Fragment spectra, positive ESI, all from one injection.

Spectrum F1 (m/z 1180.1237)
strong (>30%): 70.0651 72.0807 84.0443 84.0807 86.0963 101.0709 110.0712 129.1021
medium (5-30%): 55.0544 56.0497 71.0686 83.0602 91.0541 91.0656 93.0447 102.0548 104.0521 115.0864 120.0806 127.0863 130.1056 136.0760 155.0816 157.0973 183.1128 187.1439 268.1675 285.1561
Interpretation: By mass alone: 157.0973 C7H13N2O2+, 155.0816 C7H11N2O2+, 136.0760 C8H10NO+, 127.0863 C6H11N2O+, 115.0864 C5H11N2O+, 110.0712 C5H8N3+, 102.0548 C4H8NO2+, 101.0709 C4H9N2O+, 93.0447 C5H5N2+, 91.0541 C7H7+, 86.0963 C5H12N+, 84.0807 C5H10N+, 84.0443 C4H6NO+, 83.0602 C4H7N2+, 72.0807 C4H10N+, 70.0651 C4H8N+, 56.0497 C3H6N+, 55.0544 C4H7+. RT = 4.5 min

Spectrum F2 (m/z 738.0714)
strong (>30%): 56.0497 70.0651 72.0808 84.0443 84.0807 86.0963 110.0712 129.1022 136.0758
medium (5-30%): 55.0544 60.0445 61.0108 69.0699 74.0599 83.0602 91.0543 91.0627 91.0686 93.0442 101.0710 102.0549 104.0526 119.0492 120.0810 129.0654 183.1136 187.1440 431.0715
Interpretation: By mass alone: 136.0758 C8H10NO+, 129.0654 C5H9N2O2+, 110.0712 C5H8N3+, 102.0549 C4H8NO2+, 101.0710 C4H9N2O+, 93.0442 C5H5N2+, 91.0543 C7H7+, 86.0963 C5H12N+, 84.0807 C5H10N+, 84.0443 C4H6NO+, 83.0602 C4H7N2+, 74.0599 C3H8NO+, 72.0808 C4H10N+, 70.0651 C4H8N+, 69.0699 C5H9+, 60.0445 C2H6NO+, 56.0497 C3H6N+, 55.0544 C4H7+. RT = 4.5 min

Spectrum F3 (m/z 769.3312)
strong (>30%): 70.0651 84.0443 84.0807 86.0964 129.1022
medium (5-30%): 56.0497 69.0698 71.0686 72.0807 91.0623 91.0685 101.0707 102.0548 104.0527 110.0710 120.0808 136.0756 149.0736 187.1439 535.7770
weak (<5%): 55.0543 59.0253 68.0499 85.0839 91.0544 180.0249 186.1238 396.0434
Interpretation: By mass alone: 136.0756 C8H10NO+, 110.0710 C5H8N3+, 102.0548 C4H8NO2+, 101.0707 C4H9N2O+, 86.0964 C5H12N+, 84.0807 C5H10N+, 84.0443 C4H6NO+, 72.0807 C4H10N+, 70.0651 C4H8N+, 69.0698 C5H9+, 56.0497 C3H6N+. RT = 4.5 min

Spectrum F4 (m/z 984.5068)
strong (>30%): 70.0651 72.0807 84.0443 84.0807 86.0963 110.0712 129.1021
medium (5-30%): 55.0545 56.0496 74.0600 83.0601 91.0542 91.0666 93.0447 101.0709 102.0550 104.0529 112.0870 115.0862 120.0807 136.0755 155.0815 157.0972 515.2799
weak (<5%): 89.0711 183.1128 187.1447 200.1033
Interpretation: By mass alone: 157.0972 C7H13N2O2+, 155.0815 C7H11N2O2+, 136.0755 C8H10NO+, 115.0862 C5H11N2O+, 112.0870 C5H10N3+, 110.0712 C5H8N3+, 102.0550 C4H8NO2+, 101.0709 C4H9N2O+, 93.0447 C5H5N2+, 91.0542 C7H7+, 86.0963 C5H12N+, 84.0807 C5H10N+, 84.0443 C4H6NO+, 83.0601 C4H7N2+, 74.0600 C3H8NO+, 72.0807 C4H10N+, 70.0651 C4H8N+, 56.0496 C3H6N+, 55.0545 C4H7+. RT = 4.5 min

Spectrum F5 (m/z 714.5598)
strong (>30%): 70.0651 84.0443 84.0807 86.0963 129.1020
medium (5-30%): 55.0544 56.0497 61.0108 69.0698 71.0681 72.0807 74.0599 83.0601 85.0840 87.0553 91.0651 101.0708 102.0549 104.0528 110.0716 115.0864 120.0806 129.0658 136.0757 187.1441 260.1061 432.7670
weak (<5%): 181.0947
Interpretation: By mass alone: 136.0757 C8H10NO+, 129.0658 C5H9N2O2+, 115.0864 C5H11N2O+, 110.0716 C5H8N3+, 102.0549 C4H8NO2+, 101.0708 C4H9N2O+, 87.0553 C3H7N2O+, 86.0963 C5H12N+, 84.0807 C5H10N+, 84.0443 C4H6NO+, 83.0601 C4H7N2+, 74.0599 C3H8NO+, 72.0807 C4H10N+, 70.0651 C4H8N+, 69.0698 C5H9+, 56.0497 C3H6N+, 55.0544 C4H7+. Candidate ion formulas, none certain: C37H77N3NaO8+ (score 0.43, explains 93%). RT = 4.5 min

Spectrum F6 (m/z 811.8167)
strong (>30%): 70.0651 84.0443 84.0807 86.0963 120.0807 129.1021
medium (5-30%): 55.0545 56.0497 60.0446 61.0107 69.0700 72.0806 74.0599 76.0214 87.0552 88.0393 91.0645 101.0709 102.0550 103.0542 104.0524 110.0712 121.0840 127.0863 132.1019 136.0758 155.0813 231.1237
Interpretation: By mass alone: 155.0813 C7H11N2O2+, 136.0758 C8H10NO+, 132.1019 C6H14NO2+, 127.0863 C6H11N2O+, 110.0712 C5H8N3+, 103.0542 C8H7+, 102.0550 C4H8NO2+, 101.0709 C4H9N2O+, 88.0393 C3H6NO2+, 87.0552 C3H7N2O+, 86.0963 C5H12N+, 84.0807 C5H10N+, 84.0443 C4H6NO+, 74.0599 C3H8NO+, 72.0806 C4H10N+, 70.0651 C4H8N+, 69.0700 C5H9+, 60.0446 C2H6NO+, 56.0497 C3H6N+, 55.0545 C4H7+. RT = 4.5 min

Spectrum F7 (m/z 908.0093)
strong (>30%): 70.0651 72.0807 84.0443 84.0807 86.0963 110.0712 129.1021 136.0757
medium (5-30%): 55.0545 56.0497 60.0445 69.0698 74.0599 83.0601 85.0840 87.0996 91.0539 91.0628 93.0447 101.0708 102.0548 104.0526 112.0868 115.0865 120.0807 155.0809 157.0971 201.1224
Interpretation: By mass alone: 157.0971 C7H13N2O2+, 155.0809 C7H11N2O2+, 136.0757 C8H10NO+, 115.0865 C5H11N2O+, 112.0868 C5H10N3+, 110.0712 C5H8N3+, 102.0548 C4H8NO2+, 101.0708 C4H9N2O+, 93.0447 C5H5N2+, 91.0539 C7H7+, 86.0963 C5H12N+, 84.0807 C5H10N+, 84.0443 C4H6NO+, 83.0601 C4H7N2+, 74.0599 C3H8NO+, 72.0807 C4H10N+, 70.0651 C4H8N+, 69.0698 C5H9+, 60.0445 C2H6NO+, 56.0497 C3H6N+, 55.0545 C4H7+. RT = 4.6 min

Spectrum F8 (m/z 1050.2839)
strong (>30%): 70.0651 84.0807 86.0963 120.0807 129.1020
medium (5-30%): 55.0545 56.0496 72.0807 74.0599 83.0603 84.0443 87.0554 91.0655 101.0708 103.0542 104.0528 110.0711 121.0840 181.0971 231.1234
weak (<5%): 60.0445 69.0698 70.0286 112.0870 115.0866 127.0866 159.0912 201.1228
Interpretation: By mass alone: 110.0711 C5H8N3+, 103.0542 C8H7+, 101.0708 C4H9N2O+, 87.0554 C3H7N2O+, 86.0963 C5H12N+, 84.0807 C5H10N+, 84.0443 C4H6NO+, 83.0603 C4H7N2+, 74.0599 C3H8NO+, 72.0807 C4H10N+, 70.0651 C4H8N+, 56.0496 C3H6N+, 55.0545 C4H7+. RT = 4.6 min

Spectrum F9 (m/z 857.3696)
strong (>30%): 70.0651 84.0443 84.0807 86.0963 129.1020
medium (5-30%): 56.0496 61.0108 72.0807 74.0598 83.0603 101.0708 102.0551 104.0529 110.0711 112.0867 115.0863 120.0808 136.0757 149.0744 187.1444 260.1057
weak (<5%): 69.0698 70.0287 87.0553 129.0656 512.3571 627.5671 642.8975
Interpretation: By mass alone: 136.0757 C8H10NO+, 115.0863 C5H11N2O+, 112.0867 C5H10N3+, 110.0711 C5H8N3+, 102.0551 C4H8NO2+, 101.0708 C4H9N2O+, 86.0963 C5H12N+, 84.0807 C5H10N+, 84.0443 C4H6NO+, 83.0603 C4H7N2+, 74.0598 C3H8NO+, 72.0807 C4H10N+, 70.0651 C4H8N+, 56.0496 C3H6N+. RT = 4.6 min

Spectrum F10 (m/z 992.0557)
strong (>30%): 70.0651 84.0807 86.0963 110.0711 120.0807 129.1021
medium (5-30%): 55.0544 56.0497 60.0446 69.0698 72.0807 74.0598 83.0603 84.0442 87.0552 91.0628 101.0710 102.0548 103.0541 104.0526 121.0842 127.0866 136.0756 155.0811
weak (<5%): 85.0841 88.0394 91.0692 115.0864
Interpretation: By mass alone: 155.0811 C7H11N2O2+, 136.0756 C8H10NO+, 127.0866 C6H11N2O+, 110.0711 C5H8N3+, 103.0541 C8H7+, 102.0548 C4H8NO2+, 101.0710 C4H9N2O+, 87.0552 C3H7N2O+, 86.0963 C5H12N+, 84.0807 C5H10N+, 84.0442 C4H6NO+, 83.0603 C4H7N2+, 74.0598 C3H8NO+, 72.0807 C4H10N+, 70.0651 C4H8N+, 69.0698 C5H9+, 60.0446 C2H6NO+, 56.0497 C3H6N+, 55.0544 C4H7+. RT = 4.6 min

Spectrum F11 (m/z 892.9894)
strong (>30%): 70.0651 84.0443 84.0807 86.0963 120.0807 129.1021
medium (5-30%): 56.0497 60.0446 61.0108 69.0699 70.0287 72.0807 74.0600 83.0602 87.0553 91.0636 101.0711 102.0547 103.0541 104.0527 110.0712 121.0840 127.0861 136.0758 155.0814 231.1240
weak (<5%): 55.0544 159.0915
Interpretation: By mass alone: 155.0814 C7H11N2O2+, 136.0758 C8H10NO+, 127.0861 C6H11N2O+, 110.0712 C5H8N3+, 103.0541 C8H7+, 102.0547 C4H8NO2+, 101.0711 C4H9N2O+, 87.0553 C3H7N2O+, 86.0963 C5H12N+, 84.0807 C5H10N+, 84.0443 C4H6NO+, 83.0602 C4H7N2+, 74.0600 C3H8NO+, 72.0807 C4H10N+, 70.0651 C4H8N+, 70.0287 C3H4NO+, 69.0699 C5H9+, 60.0446 C2H6NO+, 56.0497 C3H6N+. RT = 4.6 min

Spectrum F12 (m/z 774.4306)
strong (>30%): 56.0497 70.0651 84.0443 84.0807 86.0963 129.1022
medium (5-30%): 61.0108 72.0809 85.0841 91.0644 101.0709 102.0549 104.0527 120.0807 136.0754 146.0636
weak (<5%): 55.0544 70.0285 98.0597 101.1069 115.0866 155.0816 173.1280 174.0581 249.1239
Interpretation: By mass alone: 136.0754 C8H10NO+, 102.0549 C4H8NO2+, 101.0709 C4H9N2O+, 86.0963 C5H12N+, 84.0807 C5H10N+, 84.0443 C4H6NO+, 72.0809 C4H10N+, 70.0651 C4H8N+, 56.0497 C3H6N+. RT = 4.6 min

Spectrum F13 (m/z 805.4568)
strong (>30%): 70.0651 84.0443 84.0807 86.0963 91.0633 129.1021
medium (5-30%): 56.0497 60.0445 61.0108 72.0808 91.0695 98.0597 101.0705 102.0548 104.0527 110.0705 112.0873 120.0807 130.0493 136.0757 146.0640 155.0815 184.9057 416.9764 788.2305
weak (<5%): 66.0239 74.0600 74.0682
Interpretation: Best ion formula, uncertain: C37H61N10O10+. This ion alone may not settle the call. Confidence 0.60. RT = 4.6 min.
Peak assignments: m/z 56.0497 C3H6N+; m/z 60.0445 C2H6NO+; m/z 70.0651 C4H8N+; m/z 72.0808 C4H10N+; m/z 74.0600 C3H8NO+; m/z 84.0443 C4H6NO+; m/z 84.0807 C5H10N+; m/z 86.0963 C5H12N+; m/z 98.0597 C5H8NO+; m/z 101.0705 C4H9N2O+; m/z 102.0548 C4H8NO2+; m/z 110.0705 C5H8N3+; m/z 112.0873 C5H10N3+; m/z 130.0493 C5H8NO3+; m/z 136.0757 C8H10NO+; m/z 155.0815 C7H11N2O2+

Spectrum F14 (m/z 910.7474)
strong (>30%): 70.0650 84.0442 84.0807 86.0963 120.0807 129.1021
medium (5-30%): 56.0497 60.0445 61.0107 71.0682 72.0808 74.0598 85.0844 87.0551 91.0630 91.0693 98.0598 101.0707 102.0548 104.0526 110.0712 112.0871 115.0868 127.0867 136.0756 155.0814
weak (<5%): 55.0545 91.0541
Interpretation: By mass alone: 155.0814 C7H11N2O2+, 136.0756 C8H10NO+, 127.0867 C6H11N2O+, 115.0868 C5H11N2O+, 112.0871 C5H10N3+, 110.0712 C5H8N3+, 102.0548 C4H8NO2+, 101.0707 C4H9N2O+, 98.0598 C5H8NO+, 87.0551 C3H7N2O+, 86.0963 C5H12N+, 84.0807 C5H10N+, 84.0442 C4H6NO+, 74.0598 C3H8NO+, 72.0808 C4H10N+, 70.0650 C4H8N+, 60.0445 C2H6NO+, 56.0497 C3H6N+. RT = 4.6 min

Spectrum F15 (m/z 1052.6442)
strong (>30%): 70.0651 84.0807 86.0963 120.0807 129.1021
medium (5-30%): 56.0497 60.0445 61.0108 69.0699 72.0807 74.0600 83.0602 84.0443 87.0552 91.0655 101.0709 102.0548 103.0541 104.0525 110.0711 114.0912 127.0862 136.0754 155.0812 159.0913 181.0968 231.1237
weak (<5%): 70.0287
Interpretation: Best ion formula, uncertain: C48H86N13O13+. Confidence 0.52. RT = 4.6 min.
Peak assignments: m/z 56.0497 C3H6N+; m/z 60.0445 C2H6NO+; m/z 69.0699 C5H9+; m/z 70.0287 C3H4NO+; m/z 70.0651 C4H8N+; m/z 72.0807 C4H10N+; m/z 74.0600 C3H8NO+; m/z 83.0602 C4H7N2+; m/z 84.0443 C4H6NO+; m/z 84.0807 C5H10N+; m/z 86.0963 C5H12N+; m/z 87.0552 C3H7N2O+; m/z 101.0709 C4H9N2O+; m/z 102.0548 C4H8NO2+; m/z 103.0541 C8H7+; m/z 110.0711 C5H8N3+; m/z 114.0912 C6H12NO+; m/z 127.0862 C6H11N2O+; m/z 136.0754 C8H10NO+; m/z 155.0812 C7H11N2O2+; m/z 159.0913 C10H11N2+; m/z 181.0968 C9H13N2O2+; m/z 231.1237 C12H15N4O+

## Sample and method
Sample origin: Mus musculus
Mass spectrometer: Q Exactive
Study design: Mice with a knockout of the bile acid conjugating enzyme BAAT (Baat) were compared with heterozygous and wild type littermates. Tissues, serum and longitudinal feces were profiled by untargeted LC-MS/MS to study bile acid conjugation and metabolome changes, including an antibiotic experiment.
Genotype: Baat knockout
Extract: 70% methanol
Material: feces
Study: BAAT knockout mouse metabolome
MassIVE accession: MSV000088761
